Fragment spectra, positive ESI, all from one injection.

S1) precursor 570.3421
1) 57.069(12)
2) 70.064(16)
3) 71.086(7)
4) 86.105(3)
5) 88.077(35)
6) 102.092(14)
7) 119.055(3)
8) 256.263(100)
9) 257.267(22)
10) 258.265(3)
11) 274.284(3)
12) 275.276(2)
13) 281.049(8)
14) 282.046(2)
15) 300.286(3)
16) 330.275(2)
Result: Small ions: 88.077 C4H10NO+, 70.064 C4H8N+, 57.069 C4H9+. No formula scored well. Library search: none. RT = 3.3 min

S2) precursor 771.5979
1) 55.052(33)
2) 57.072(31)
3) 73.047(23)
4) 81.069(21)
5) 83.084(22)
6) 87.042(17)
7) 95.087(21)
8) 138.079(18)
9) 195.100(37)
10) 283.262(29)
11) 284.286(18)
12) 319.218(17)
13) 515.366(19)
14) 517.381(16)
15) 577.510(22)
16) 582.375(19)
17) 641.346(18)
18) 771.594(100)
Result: Small ions: 83.084 C6H11+. No formula scored well. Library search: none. RT = 3.6 min

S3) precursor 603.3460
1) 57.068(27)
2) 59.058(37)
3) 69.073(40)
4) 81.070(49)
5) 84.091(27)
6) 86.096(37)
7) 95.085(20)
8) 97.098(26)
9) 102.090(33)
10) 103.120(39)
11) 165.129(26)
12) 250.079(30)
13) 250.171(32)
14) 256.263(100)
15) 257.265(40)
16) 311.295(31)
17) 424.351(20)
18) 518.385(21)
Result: Small ions: 86.096 C5H12N+, 57.068 C4H9+. No formula scored well. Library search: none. RT = 3.3 min

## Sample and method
Organism: Antarctic bacteria
Mass spectrometer: Agilent QTOF
Sample: treatment: sodium nitroprusside (SNP)
Title: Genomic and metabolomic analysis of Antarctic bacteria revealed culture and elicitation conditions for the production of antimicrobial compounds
Tags: Metabolome, Antarctic, Bacteria
